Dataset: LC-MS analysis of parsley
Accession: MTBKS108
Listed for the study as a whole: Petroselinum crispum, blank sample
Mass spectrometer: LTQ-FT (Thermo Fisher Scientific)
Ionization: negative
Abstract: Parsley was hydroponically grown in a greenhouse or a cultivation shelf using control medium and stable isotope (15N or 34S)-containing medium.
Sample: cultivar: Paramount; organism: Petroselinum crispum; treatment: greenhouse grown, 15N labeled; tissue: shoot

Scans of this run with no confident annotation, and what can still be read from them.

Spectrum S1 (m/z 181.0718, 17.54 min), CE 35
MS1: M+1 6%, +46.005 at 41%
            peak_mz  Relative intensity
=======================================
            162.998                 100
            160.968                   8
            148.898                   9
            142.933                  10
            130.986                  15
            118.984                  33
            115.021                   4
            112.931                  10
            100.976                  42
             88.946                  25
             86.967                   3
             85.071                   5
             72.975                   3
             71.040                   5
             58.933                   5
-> Tentative composition C6H13O6-. Much of the strong signal is not assigned to this ion.

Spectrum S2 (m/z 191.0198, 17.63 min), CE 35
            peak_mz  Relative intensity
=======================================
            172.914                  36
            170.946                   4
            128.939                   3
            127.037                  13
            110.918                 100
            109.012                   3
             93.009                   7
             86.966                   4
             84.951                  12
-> Reads as inorganic or metal-containing ion. The spectrum may be mixed.

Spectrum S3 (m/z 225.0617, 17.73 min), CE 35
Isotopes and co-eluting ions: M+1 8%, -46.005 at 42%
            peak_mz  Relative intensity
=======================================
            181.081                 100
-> Tentative composition C7H13O8-. Another ion of the same compound would help confirm this. Much of the strong signal is not assigned to this ion.

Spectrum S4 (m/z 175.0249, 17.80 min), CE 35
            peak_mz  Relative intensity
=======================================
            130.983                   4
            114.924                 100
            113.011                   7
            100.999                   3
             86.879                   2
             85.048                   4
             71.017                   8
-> Reads as inorganic or metal-containing ion. This scan alone may not settle the call.

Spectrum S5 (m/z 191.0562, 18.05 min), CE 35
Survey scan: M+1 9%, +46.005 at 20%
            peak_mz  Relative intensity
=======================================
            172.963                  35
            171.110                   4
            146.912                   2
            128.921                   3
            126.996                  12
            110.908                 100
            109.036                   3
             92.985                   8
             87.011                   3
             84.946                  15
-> Tentative composition C7H11O6-. Much of the strong signal is not assigned to this ion.

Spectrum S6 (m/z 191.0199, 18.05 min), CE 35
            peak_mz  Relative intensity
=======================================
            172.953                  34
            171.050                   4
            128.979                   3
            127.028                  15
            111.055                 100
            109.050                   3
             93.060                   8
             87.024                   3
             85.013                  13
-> Tentative composition C6H7O7-. This scan alone may not settle the call. Much of the strong signal is not assigned to this ion. The spectrum may be mixed.

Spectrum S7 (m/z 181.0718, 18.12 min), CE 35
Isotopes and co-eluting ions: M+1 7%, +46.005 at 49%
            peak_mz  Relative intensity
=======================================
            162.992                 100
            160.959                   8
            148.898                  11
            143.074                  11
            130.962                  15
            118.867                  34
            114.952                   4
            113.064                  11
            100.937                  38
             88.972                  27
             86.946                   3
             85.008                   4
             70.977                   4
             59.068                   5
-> Tentative composition C6H13O6-. Much of the strong signal is not assigned to this ion.

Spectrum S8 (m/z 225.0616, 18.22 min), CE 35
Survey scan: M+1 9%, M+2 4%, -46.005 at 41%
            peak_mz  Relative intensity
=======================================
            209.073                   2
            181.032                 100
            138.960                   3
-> Tentative composition C7H13O8-. This scan alone may not settle the call. Much of the strong signal is not assigned to this ion.

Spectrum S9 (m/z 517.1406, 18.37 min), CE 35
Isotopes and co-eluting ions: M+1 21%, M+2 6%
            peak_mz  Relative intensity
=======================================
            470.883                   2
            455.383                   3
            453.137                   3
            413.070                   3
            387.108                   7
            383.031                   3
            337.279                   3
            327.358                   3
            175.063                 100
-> Tentative composition C18H29O17-. This scan alone may not settle the call.

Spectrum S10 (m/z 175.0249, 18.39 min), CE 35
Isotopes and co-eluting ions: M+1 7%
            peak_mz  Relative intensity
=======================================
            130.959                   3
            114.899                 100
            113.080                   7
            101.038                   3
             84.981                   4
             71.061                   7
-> Composition C6H7O6-; not identified further. This scan alone may not settle the call. Much of the strong signal is not assigned to this ion.

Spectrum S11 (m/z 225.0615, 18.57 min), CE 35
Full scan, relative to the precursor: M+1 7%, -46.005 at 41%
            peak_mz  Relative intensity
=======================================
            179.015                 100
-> Tentative composition C7H13O8-. Much of the strong signal is not assigned to this ion.

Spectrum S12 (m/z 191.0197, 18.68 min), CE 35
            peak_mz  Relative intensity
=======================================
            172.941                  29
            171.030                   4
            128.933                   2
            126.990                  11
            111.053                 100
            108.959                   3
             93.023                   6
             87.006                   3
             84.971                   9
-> Tentative composition C6H7O7-. This scan alone may not settle the call. Much of the strong signal is not assigned to this ion. The spectrum may be mixed.

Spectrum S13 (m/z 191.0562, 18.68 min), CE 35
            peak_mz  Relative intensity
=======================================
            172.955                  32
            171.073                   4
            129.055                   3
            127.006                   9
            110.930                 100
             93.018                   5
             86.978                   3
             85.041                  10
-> Tentative composition C7H11O6-. This scan alone may not settle the call. Much of the strong signal is not assigned to this ion. The spectrum may be mixed.

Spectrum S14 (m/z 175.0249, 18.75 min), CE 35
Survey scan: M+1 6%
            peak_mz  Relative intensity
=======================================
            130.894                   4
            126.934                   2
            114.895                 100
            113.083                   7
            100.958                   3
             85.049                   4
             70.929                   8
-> Tentative composition C6H7O6-. Much of the strong signal is not assigned to this ion.

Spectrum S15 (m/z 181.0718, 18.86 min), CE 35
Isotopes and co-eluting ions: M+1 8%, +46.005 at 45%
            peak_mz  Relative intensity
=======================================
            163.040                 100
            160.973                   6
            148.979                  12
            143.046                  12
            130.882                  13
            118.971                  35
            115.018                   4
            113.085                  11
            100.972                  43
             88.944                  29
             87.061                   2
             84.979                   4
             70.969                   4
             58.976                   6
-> Tentative composition C6H13O6-. This scan alone may not settle the call. Much of the strong signal is not assigned to this ion.

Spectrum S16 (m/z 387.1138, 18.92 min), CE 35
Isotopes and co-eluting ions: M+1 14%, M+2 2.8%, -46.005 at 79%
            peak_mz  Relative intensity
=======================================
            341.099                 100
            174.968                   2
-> Tentative composition C13H23O13-. This scan alone may not settle the call. Much of the strong signal is not assigned to this ion.

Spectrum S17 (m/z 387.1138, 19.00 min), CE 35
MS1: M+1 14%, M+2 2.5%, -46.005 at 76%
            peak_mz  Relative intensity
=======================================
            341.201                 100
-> Tentative composition C13H23O13-. This scan alone may not settle the call. Much of the strong signal is not assigned to this ion.

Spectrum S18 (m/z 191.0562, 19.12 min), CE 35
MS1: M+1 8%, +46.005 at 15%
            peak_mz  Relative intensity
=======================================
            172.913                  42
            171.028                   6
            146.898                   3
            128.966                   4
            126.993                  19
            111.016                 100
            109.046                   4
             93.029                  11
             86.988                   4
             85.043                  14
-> Tentative composition C7H11O6-. This scan alone may not settle the call. Much of the strong signal is not assigned to this ion.

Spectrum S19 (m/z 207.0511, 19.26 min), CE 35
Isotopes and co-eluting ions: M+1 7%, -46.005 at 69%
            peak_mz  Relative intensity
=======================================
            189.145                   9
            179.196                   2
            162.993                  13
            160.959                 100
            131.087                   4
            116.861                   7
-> Tentative composition C7H11O7-. This scan alone may not settle the call. Much of the strong signal is not assigned to this ion.

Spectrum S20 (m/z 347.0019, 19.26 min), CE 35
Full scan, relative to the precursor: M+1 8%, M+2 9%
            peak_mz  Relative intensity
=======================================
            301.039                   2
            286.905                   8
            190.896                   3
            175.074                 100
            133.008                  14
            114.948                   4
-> Reads as inorganic or metal-containing ion. This scan alone may not settle the call.

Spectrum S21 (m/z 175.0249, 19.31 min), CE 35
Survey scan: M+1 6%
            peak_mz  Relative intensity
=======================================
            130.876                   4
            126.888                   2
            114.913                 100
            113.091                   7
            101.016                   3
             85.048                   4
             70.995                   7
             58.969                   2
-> Reads as inorganic or metal-containing ion.

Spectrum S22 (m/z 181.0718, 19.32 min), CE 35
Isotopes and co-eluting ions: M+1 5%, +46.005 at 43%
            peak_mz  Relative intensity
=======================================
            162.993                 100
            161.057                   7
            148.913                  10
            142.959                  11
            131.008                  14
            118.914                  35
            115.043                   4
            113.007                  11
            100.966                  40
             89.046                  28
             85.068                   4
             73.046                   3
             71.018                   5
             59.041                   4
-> Tentative composition C6H13O6-. Much of the strong signal is not assigned to this ion.

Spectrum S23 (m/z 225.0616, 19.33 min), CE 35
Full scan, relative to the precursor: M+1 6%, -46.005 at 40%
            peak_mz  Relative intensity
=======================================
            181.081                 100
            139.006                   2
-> Tentative composition C7H13O8-. Another ion of the same compound would help confirm this. Much of the strong signal is not assigned to this ion.

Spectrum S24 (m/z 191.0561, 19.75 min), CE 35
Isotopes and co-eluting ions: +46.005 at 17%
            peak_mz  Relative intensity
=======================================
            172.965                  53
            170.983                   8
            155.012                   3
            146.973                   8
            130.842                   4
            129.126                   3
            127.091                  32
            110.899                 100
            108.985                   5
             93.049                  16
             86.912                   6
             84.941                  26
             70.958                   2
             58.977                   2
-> Tentative composition C7H11O6-. Much of the strong signal is not assigned to this ion.

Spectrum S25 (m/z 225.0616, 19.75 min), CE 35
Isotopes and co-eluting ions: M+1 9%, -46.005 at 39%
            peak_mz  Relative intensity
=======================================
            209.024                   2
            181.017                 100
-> Composition C7H13O8-; not identified further. This scan alone may not settle the call. Much of the strong signal is not assigned to this ion.
